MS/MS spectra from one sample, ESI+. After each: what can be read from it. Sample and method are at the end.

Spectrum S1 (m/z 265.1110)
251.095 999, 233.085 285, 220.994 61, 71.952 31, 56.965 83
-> Reads as calcium adduct ion (CaC13H21O3+). Confidence 0.53. The spectrum may be mixed. Observed at 794 s. Collision energy 32.

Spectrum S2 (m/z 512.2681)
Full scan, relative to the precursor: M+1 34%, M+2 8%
414.300 168 C26H40NO3+ (H2O4S lost), 339.269 328 C24H35O+, 321.259 390 C24H33+, 159.117 168 C12H15+, 157.101 151 C12H13+, 147.116 118 C11H15+, 145.101 137 C11H13+, 133.101 224 C10H13+, 85.065 179 C5H9O+, 76.039 999 C2H6NO2+
-> Ion C26H42NO7S+, likely [M+H]+ of C26H41NO7S; structure open. Class: Steroids and steroid derivatives. Confidence 0.72. Observed at 794 s. Collision energy 32.
Structure candidates, most likely first: CC(CCC(=O)NCC(=O)O)C1CCC2C3CC=C4CC(OS(=O)(=O)O)CCC4(C)C3CCC12C as [M+H]+ 0.27 | CC(CCC(=O)NCC(=O)O)C1CCC2C3C(O)CC4CC(OS(=O)(=O)O)CCC4(C)C3CCC12C as [M+H-H2O]+ 0.05 | not listed 0.68

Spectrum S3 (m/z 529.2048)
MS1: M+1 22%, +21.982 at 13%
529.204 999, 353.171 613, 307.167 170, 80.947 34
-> Ion formula probably C26H34NaO10+. Observed at 794 s. Collision energy 32.

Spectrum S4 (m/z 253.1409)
238.947 97, 197.117 999 C11H17O3+ (CH5NaO lost), 179.106 177 C11H15O2+ (CH7NaO2 lost), 175.006 71, 141.055 392 C7H9O3+, 123.044 70 C7H7O2+, 98.985 204, 97.028 69 C5H5O2+, 84.960 191, 57.070 116 C4H9+
-> Ion formula probably C12H22NaO4+. Another ion of the same compound would help confirm this. Confidence 0.63. The spectrum may be mixed. Observed at 794 s. Collision energy 32.

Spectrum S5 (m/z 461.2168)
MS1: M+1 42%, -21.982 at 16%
285.184 999 C19H25O2+, 267.175 628 C19H23O+, 243.141 71, 225.129 162, 215.106 310 C14H15O2+, 197.095 223 C14H13O+, 173.061 65, 73.080 41
-> Ion C25H33O8+, likely [M+H]+ of C25H32O8; structure open. Confidence 0.88. Observed at 794 s. Collision energy 32.

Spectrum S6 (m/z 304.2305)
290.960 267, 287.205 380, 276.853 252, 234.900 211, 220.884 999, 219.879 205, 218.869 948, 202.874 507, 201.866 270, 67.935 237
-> Losses from the precursor: NH3 to 287.205. No formula scored well. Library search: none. The spectrum may be mixed. Observed at 794 s. Collision energy 32.

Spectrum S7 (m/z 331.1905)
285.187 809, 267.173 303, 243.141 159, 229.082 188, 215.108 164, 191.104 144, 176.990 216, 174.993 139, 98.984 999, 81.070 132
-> Losses from the precursor: CH2O2 + H2O to 267.173. Small ions: 81.070 C6H9+. No formula scored well. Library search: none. The spectrum may be mixed. Observed at 795 s. Collision energy 32.

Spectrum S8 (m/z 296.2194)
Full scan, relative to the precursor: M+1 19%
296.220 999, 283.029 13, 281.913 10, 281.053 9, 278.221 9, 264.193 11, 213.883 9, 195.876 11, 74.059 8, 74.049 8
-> Reads as inorganic or metal-containing ion. A better scan would help confirm this. Confidence 0.78. Observed at 795 s. Collision energy 32.

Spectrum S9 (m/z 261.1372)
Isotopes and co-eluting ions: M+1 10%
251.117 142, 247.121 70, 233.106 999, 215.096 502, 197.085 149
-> Reads as metal adduct ion. Confidence 0.74. Observed at 795 s. Collision energy 32.

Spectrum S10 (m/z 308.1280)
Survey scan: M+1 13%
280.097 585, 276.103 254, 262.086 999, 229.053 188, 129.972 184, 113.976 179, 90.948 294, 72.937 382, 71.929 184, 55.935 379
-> Reads as iron adduct ion (FeC12H28O5+). Confidence 0.92. Observed at 795 s. Collision energy 32.

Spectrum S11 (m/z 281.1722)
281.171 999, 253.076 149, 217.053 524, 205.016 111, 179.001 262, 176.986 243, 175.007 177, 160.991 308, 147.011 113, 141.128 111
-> No formula scored well. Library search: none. The spectrum may be mixed. Observed at 795 s. Collision energy 32.

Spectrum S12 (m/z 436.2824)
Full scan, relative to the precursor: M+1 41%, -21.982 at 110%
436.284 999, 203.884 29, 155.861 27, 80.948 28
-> Ion formula C26H39NNaO3+; adduct and structure open. Another ion of the same compound would help confirm this. Observed at 796 s. Collision energy 32.

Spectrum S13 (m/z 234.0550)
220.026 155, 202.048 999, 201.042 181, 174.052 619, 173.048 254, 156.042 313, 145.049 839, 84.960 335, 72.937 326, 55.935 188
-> No formula scored well. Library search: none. Observed at 796 s. Collision energy 32.

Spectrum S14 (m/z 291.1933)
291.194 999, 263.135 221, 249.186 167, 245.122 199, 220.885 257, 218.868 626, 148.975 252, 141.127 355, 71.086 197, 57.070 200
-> Reads as inorganic or metal-containing ion. A better scan would help confirm this. Confidence 0.78. The spectrum may be mixed. Observed at 796 s. Collision energy 32.

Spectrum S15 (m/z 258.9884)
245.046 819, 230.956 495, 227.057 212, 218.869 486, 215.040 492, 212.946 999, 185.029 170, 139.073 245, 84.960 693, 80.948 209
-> Reads as inorganic or metal-containing ion. Confidence 0.80. The spectrum may be mixed. Observed at 796 s. Collision energy 32.

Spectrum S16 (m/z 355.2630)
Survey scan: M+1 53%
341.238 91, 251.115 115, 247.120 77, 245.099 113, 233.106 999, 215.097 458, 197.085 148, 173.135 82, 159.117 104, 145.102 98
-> Ion formula C24H35O2+; adduct and structure open. A better scan would help confirm this. Observed at 796 s. Collision energy 32.

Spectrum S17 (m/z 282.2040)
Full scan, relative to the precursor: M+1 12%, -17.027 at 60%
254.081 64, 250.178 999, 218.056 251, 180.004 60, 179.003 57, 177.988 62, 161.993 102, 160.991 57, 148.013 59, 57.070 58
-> Losses from the precursor: CH4O to 250.178. Small ions: 57.070 C4H9+. No formula scored well. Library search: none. Observed at 797 s. Collision energy 32.

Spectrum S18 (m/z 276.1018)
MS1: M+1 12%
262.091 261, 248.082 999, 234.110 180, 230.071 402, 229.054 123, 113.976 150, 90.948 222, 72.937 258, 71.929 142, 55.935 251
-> Reads as iron adduct ion (FeC11H24O4+). Confidence 0.91. Observed at 797 s. Collision energy 32.

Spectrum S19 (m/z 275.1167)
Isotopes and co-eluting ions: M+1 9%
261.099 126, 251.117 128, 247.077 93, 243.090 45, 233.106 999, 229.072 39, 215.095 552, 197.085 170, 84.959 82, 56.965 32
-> Losses from the precursor: C2H2O to 233.106, C2H4O2 to 215.095. No formula scored well. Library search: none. Observed at 797 s. Collision energy 32.

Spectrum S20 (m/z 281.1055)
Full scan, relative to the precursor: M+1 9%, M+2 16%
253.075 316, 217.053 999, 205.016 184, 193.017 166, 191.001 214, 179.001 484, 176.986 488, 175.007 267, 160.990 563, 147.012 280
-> Losses from the precursor: C2H4 to 253.075. Candidate ion formulas, none certain: C11H21O6S+ (46% of fragment height). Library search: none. Observed at 797 s. Collision energy 32.

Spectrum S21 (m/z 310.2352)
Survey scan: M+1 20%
310.235 727 precursor, 278.209 999 C15H29NNaO2+ (CH4O lost)
-> [M+Na]+ of C16H33NO3; a weak lead is Lauryl diethanolamide, CCCCCCCCCCCC(=O)N(CCO)CCO or something close to it. Class: Fatty Acyls. Another ion of the same compound would help confirm this. Confidence 0.59. Observed at 797 s. Collision energy 32.

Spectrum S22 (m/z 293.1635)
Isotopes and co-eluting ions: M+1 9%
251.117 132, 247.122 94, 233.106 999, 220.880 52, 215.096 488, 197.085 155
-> Reads as metal adduct ion. Confidence 0.66. Observed at 797 s. Collision energy 32.

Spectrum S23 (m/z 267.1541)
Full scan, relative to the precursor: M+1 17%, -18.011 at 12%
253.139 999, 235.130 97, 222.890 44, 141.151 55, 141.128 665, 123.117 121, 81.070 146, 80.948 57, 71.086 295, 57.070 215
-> Small ions: 141.128 C9H17O+, 123.117 C9H15+, 81.070 C6H9+, 71.086 C5H11+, 57.070 C4H9+. No formula scored well. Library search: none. Observed at 798 s. Collision energy 32.

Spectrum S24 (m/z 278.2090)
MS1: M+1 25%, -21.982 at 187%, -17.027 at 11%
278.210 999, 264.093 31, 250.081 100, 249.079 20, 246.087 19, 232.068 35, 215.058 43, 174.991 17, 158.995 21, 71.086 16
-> Ion formula C15H29NNaO2+; adduct and structure open. Another ion of the same compound would help confirm this. Observed at 798 s. Collision energy 32.

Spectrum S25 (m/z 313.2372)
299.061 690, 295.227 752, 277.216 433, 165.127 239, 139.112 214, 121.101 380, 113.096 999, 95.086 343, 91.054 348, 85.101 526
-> Losses from the precursor: H2O to 295.227, 2 H2O to 277.216. Small ions: 139.112 C9H15O+, 121.101 C9H13+, 113.096 C7H13O+, 95.086 C7H11+, 91.054 C7H7+, 85.101 C6H13+. Possible markers: 91.054 (benzyl or tropylium). No formula scored well. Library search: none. The spectrum may be mixed. Observed at 798 s. Collision energy 32.

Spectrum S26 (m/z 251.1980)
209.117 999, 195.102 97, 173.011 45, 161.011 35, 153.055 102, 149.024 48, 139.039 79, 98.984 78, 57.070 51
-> Small ions: 57.070 C4H9+. No formula scored well. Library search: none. The spectrum may be mixed. Observed at 798 s. Collision energy 32.

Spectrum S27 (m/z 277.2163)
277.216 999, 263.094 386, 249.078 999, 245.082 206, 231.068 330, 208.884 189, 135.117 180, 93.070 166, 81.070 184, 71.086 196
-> Ion formula C18H29O2+; adduct and structure open. The spectrum may be mixed. Observed at 798 s. Collision energy 32.

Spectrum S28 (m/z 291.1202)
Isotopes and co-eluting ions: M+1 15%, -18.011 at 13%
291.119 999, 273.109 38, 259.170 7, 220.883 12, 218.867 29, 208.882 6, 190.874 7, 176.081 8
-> Ion formula C14H20NaO5+; adduct and structure open. Another ion of the same compound would help confirm this. Observed at 798 s. Collision energy 32.

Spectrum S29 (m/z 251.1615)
209.117 999 C12H17O3+ (C3H6 lost), 153.055 101 C8H9O3+ (C7H14 lost), 139.039 57 C7H7O3+
-> Ion formula probably C15H23O3+. Confidence 0.72. The spectrum may be mixed. Observed at 799 s. Collision energy 32.

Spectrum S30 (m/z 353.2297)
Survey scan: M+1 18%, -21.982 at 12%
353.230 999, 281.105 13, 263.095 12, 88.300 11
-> Ion formula probably C18H34NaO5+. A better scan would help confirm this. Observed at 800 s. Collision energy 32.

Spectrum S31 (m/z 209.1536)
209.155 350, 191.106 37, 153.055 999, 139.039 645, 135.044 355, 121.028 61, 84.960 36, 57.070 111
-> Small ions: 57.070 C4H9+. No formula scored well. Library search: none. The spectrum may be mixed. Observed at 800 s. Collision energy 32.

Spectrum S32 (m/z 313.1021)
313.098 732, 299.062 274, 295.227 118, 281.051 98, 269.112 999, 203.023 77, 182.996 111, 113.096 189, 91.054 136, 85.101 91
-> Losses from the precursor: CO2 to 269.112. Small ions: 113.096 C7H13O+, 91.054 C7H7+, 85.101 C6H13+. No formula scored well. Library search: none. The spectrum may be mixed. Observed at 800 s. Collision energy 32.

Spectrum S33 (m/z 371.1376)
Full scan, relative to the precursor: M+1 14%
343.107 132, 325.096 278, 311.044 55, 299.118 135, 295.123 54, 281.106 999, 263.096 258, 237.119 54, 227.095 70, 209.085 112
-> Losses from the precursor: C2H4 to 343.107, C2H6O to 325.096, C6H10O5 to 209.085. No formula scored well. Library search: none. Observed at 800 s. Collision energy 32.

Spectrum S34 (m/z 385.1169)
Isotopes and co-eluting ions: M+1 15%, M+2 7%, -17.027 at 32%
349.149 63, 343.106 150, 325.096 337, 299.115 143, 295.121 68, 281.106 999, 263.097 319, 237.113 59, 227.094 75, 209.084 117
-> Losses from the precursor: C2H2O to 343.106, C2H4O2 to 325.096, C6H8O6 to 209.084. No formula scored well. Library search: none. Observed at 800 s. Collision energy 32.

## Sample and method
Organism or sample type: Homo sapiens
Acquired on: Thermo Q Exactive HF-X Orbitrap
This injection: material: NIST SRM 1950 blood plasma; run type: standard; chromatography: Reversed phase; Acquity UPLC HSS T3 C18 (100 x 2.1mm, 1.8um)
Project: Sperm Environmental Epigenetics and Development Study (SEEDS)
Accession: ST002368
